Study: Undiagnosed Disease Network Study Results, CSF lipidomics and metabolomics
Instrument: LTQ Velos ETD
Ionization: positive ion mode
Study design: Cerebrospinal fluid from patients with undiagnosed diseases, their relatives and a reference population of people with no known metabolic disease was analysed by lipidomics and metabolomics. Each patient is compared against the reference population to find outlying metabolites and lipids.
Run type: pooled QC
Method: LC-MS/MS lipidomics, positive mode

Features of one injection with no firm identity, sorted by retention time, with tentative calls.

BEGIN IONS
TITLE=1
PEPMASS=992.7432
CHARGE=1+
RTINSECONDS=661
97.1010 9 C7H13+
99.1166 1
111.1167 6 C8H15+
113.0597 2
113.1322 1
115.0752 1
117.0909 19 C6H13O2+
125.1325 2
131.0704 7 C6H11O3+
133.0859 100 C6H13O3+
134.0889 3
135.1013 2
159.1016 1
161.1172 2
175.0963 4 C8H15O4+
177.1121 26 C8H17O4+
178.1161 1
221.1385 3
END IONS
Ion C50H106NO17+, likely [M+NH4]+ of C50H102O17; structure open. (p = 0.89).
Candidates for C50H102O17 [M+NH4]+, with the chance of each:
  CCCCCCCCCCCCCCCCCCOCCOCCOCCOCCOCCOCCOCCOCCOCCOCCOCCOCCOCCOCCOCCOCCO (0.50)
  CC(C)CCCCCCCCCCCCCCCOCCOCCOCCOCCOCCOCCOCCOCCOCCOCCOCCOCCOCCOCCOCCOCCO (0.05)
  none of these (0.45)

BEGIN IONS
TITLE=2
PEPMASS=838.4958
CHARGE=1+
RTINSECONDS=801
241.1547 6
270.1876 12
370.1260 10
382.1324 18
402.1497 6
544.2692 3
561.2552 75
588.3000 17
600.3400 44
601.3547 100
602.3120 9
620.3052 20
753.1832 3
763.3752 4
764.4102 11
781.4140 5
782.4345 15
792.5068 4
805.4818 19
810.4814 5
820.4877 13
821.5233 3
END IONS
Neutral losses: H2O to 820.4877, C4H8 to 782.4345. No confident formula. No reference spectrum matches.

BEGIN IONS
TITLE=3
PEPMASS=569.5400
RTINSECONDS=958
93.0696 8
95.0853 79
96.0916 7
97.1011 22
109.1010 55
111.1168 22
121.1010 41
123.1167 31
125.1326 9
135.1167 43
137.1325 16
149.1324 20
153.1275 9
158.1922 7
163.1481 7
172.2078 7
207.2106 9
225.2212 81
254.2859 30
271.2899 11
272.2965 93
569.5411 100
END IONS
Low-mass fragments fit 163.1481 C12H19+, 153.1275 C10H17O+, 149.1324 C11H17+, 137.1325 C10H17+, 135.1167 C10H15+, 125.1326 C9H17+, 123.1167 C9H15+, 121.1010 C9H13+, 111.1168 C8H15+, 109.1010 C8H13+, 97.1011 C7H13+, 95.0853 C7H11+, 93.0696 C7H9+. No confident formula. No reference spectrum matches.

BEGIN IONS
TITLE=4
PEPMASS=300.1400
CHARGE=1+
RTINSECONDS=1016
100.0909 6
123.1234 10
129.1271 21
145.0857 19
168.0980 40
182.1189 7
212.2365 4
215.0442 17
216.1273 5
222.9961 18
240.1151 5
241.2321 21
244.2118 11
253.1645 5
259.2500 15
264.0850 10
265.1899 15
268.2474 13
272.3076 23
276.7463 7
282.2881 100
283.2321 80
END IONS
Neutral losses: C5H8O4 to 168.0980. Low-mass fragments fit 145.0857 C7H13O3+, 129.1271 C8H17O+. No confident formula. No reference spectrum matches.

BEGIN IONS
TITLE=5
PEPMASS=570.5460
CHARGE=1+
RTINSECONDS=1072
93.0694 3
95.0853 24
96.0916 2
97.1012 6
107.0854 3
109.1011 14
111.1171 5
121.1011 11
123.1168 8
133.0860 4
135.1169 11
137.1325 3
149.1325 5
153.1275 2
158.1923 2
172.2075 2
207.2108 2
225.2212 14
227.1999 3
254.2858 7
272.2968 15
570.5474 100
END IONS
Low-mass fragments fit 153.1275 C10H17O+, 149.1325 C11H17+, 137.1325 C10H17+, 135.1169 C10H15+, 133.0860 C6H13O3+, 123.1168 C9H15+, 121.1011 C9H13+, 111.1171 C8H15+, 109.1011 C8H13+, 107.0854 C8H11+, 97.1012 C7H13+, 95.0853 C7H11+, 93.0694 C7H9+. Possible markers: 133.0860 (polyethylene glycol unit). No confident formula. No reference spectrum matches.

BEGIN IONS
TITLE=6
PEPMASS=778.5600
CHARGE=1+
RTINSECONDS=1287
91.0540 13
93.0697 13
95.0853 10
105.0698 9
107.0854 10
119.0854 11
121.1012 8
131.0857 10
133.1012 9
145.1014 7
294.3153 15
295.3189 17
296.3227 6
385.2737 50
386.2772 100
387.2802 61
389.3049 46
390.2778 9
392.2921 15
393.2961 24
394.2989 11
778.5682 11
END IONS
Low-mass fragments fit 145.1014 C11H13+, 133.1012 C10H13+, 131.0857 C10H11+, 121.1012 C9H13+, 119.0854 C9H11+, 107.0854 C8H11+, 105.0698 C8H9+, 95.0853 C7H11+, 93.0697 C7H9+, 91.0540 C7H7+. No confident formula. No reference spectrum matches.

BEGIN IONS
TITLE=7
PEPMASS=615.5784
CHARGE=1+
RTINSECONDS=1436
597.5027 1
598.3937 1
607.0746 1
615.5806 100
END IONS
Best ion formula, uncertain: C38H76N2NaO2+. This ion alone may not settle the call.

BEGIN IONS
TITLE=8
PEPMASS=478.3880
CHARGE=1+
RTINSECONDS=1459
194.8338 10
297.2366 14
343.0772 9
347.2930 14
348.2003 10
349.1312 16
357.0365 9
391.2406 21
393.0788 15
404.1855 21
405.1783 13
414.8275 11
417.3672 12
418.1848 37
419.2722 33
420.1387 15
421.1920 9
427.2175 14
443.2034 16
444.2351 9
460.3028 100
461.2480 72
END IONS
Best ion formula, uncertain: C29H52NO4+. Some main peaks are unassigned, so the spectrum may be mixed.

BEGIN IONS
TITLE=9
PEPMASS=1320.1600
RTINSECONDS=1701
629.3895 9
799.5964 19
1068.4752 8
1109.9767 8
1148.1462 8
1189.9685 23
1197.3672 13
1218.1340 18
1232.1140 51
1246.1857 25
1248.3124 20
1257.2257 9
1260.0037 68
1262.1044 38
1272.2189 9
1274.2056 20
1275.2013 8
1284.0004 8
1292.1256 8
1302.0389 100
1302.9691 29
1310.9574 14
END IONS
Best ion formula, uncertain: C90H152NaO4+. This ion alone may not settle the call.

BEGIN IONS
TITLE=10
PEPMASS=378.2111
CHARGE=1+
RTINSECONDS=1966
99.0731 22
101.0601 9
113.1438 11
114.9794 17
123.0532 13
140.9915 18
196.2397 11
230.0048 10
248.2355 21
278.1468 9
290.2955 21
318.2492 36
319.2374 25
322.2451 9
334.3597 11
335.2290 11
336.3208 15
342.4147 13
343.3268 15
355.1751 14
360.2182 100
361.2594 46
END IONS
Low-mass fragments fit 101.0601 C5H9O2+. No confident formula. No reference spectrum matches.
